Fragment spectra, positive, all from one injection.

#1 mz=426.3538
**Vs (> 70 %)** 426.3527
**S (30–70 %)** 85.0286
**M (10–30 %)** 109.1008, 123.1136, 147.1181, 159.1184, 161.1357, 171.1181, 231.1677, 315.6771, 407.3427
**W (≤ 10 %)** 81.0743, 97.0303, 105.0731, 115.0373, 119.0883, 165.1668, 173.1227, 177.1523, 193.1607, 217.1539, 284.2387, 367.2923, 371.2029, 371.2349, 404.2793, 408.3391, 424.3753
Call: Best ion formula, uncertain: C25H48NO4+. A better scan would help confirm this. RT = 501 s

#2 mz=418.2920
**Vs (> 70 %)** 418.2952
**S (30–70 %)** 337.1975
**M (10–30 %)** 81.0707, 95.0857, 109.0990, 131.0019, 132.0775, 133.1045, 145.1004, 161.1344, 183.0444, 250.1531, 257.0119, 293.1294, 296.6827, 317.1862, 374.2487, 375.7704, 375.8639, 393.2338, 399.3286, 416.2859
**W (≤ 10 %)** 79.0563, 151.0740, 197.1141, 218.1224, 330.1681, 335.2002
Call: Composition C23H41NNaO4+; not identified further. This ion alone may not settle the call. RT = 554 s

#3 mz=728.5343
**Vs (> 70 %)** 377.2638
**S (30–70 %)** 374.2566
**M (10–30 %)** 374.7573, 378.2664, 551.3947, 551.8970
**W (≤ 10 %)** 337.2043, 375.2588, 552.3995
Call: Tentative formulas, best first: C37H80NO8P2+, score 0.08. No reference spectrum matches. RT = 552 s

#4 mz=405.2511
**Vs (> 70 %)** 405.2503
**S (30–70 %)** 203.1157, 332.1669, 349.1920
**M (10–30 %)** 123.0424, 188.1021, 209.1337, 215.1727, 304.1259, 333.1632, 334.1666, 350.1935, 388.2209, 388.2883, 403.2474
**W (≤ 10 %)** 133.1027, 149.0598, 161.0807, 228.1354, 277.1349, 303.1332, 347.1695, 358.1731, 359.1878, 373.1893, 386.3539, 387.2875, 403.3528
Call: No formula scored well. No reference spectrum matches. RT = 532 s

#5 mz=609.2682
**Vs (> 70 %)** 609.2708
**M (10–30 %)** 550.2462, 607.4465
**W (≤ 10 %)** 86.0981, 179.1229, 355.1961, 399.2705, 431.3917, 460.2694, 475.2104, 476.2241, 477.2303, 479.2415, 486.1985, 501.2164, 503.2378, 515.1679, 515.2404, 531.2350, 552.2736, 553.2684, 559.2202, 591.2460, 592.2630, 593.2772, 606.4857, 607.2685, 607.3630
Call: Best ion formula, uncertain: C35H37N4O6+. A better scan would help confirm this. (p = 0.79). RT = 580 s.
Peaks:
86.0981: C5H12N+
355.1961: C16H27N4O5+
476.2241: C32H30NO3+
477.2303: C30H29N4O2+
486.1985: C28H28N3O5+
531.2350: C33H31N4O3+
553.2684: C34H37N2O5+
609.2708: C35H37N4O6+ precursor

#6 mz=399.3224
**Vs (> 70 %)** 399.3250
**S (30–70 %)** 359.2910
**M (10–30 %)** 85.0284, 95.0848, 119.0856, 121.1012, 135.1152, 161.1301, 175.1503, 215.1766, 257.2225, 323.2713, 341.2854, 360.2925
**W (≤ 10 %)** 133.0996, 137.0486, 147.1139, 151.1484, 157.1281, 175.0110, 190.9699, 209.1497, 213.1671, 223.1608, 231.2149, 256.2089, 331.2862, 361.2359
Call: Composition C27H43O2+; not identified further. A better scan would help confirm this. RT = 487 s

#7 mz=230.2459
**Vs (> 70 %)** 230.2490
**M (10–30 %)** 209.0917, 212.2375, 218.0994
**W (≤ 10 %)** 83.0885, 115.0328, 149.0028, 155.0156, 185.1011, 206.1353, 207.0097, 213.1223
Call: Best ion formula, uncertain: C14H32NO+. A better scan would help confirm this. RT = 346 s

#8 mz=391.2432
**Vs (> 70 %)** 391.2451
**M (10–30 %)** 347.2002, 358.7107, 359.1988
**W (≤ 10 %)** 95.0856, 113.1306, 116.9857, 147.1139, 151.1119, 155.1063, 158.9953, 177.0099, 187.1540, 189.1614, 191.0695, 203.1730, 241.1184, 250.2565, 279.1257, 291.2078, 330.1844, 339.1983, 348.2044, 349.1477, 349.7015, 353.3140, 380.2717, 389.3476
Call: Best ion formula, uncertain: C23H35O5+. A better scan would help confirm this. RT = 430 s

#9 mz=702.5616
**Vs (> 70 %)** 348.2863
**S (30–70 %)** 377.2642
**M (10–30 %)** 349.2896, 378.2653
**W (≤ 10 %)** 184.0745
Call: Tentative formulas, best first: C38H76N3O8+, score 0.08. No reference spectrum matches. RT = 552 s

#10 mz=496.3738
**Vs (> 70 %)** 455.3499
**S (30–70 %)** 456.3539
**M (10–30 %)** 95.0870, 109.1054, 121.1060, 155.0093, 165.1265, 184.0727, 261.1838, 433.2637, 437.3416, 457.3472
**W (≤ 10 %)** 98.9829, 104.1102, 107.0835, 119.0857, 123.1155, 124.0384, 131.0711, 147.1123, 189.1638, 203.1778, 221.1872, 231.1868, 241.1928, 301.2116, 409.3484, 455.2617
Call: Low-mass fragments fit 119.0857 C9H11+, 95.0870 C7H11+. Tentative formulas, best first: C27H50N3O5+, score 0.10. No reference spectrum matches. RT = 486 s

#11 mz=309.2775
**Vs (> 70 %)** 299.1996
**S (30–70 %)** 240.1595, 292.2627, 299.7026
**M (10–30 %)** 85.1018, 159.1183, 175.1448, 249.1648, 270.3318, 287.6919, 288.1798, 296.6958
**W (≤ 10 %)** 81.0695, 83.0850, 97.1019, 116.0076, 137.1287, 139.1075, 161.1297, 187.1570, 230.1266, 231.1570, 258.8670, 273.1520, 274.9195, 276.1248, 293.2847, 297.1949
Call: Low-mass fragments fit 97.1019 C7H13+, 85.1018 C6H13+, 83.0850 C6H11+. No formula scored well. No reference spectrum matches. RT = 522 s

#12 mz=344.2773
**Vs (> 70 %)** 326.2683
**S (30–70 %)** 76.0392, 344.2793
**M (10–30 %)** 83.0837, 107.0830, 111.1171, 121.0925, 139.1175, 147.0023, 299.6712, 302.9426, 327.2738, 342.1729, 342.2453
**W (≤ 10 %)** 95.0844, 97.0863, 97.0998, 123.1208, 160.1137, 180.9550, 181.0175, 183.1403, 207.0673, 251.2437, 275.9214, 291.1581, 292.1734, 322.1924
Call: Best ion formula, uncertain: C19H38NO4+. (p = 0.82). RT = 495 s.
Peaks:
76.0392: C2H6NO2+
95.0844: C7H11+
97.0998: C7H13+
111.1171: C8H15+
326.2683: C19H36NO3+
344.2793: C19H38NO4+ precursor

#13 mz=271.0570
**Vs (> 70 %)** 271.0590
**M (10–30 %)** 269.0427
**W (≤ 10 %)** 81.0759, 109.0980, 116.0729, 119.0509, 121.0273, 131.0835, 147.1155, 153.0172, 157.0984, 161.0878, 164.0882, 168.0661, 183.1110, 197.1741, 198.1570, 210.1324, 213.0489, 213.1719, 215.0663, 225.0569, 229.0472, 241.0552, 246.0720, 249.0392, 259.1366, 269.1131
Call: Best ion formula, uncertain: C15H11O5+. A better scan would help confirm this. RT = 270 s

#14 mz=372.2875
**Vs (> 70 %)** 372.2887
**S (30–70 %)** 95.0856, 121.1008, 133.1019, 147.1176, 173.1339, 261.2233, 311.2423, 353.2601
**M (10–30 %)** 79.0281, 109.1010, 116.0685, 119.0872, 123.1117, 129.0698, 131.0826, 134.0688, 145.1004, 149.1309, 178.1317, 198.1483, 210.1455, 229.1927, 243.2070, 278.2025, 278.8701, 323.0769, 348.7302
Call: Best ion formula, uncertain: C24H38NO2+. A better scan would help confirm this. (p = 0.84). RT = 515 s.
Peaks:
95.0856: C7H11+
109.1010: C8H13+
121.1008: C9H13+
129.0698: C10H9+
133.1019: C10H13+
145.1004: C11H13+
147.1176: C11H15+
149.1309: C11H17+
173.1339: C13H17+
198.1483: C11H20NO2+
229.1927: C17H25+
261.2233: C18H29O+
372.2887: C24H38NO2+ precursor

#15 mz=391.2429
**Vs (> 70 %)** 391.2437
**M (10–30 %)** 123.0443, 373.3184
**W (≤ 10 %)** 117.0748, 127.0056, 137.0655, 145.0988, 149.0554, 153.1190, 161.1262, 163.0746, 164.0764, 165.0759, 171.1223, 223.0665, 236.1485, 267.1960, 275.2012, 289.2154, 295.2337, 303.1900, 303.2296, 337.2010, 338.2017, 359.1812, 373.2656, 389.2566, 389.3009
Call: No formula scored well. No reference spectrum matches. RT = 557 s

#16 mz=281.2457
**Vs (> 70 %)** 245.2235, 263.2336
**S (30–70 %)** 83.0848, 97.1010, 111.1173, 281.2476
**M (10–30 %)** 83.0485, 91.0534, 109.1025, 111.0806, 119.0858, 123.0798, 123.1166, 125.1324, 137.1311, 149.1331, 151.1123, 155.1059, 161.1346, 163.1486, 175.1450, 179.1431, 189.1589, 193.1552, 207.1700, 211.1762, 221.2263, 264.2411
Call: Likely formula C18H32O2 ([M+H]+, ion C18H33O2+). Likely class: Fatty Acyls. (p = 0.79). RT = 591 s.
Peaks:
83.0485: C5H7O+
83.0848: C6H11+
91.0534: C7H7+
97.1010: C7H13+
109.1025: C8H13+
111.0806: C7H11O+
111.1173: C8H15+
119.0858: C9H11+
123.0798: C8H11O+
123.1166: C9H15+
125.1324: C9H17+
137.1311: C10H17+
149.1331: C11H17+
151.1123: C10H15O+
155.1059: C9H15O2+
163.1486: C12H19+
179.1431: C12H19O+
221.2263: C16H29+
245.2235: C18H29+
281.2476: C18H33O2+ precursor

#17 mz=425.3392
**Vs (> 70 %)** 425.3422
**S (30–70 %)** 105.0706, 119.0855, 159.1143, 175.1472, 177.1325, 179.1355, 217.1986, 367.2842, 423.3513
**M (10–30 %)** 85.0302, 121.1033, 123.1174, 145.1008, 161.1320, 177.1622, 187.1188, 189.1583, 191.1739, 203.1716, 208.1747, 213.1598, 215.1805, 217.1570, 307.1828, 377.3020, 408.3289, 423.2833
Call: Composition C29H45O2+; not identified further. A better scan would help confirm this. Much of the strong signal is not assigned to this ion. RT = 499 s

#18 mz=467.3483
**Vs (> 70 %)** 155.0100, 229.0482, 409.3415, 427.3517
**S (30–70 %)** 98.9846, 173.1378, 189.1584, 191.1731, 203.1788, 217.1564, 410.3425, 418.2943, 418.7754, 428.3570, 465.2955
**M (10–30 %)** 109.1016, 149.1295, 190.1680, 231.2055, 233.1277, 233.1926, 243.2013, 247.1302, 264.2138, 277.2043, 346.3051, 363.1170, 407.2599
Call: Low-mass fragments fit 109.1016 C8H13+. No formula scored well. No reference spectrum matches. RT = 506 s

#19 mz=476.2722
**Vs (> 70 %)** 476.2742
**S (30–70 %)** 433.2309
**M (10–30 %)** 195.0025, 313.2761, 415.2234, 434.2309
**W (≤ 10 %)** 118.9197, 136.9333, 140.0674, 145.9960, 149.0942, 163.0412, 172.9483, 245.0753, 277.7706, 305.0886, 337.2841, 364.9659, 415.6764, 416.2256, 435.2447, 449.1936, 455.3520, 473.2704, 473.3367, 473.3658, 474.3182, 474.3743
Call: A weak lead: LPE 16:0, C21H44NO7P, [M+Na]+. (p = 0.54). RT = 449 s.
Peaks:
140.0674: C5H11NNaO2+
145.9960: C2H6NNaO3P+
149.0942: C8H14NaO+
195.0025: C3H9NaO6P+
313.2761: C19H37O3+
337.2841: C18H42O3P+
415.2234: C19H37NaO6P+
433.2309: C19H39NaO7P+
434.2309: C18H38NNaO7P+
435.2447: C19H41NaO7P+
476.2742: C21H44NNaO7P+ precursor

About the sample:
Sample origin: Mus musculus
Mass spectrometer: maXis
Preparation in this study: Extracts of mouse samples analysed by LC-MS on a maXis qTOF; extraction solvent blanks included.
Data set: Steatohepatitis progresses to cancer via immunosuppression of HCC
Tags: HCC, NAFLD, NASH
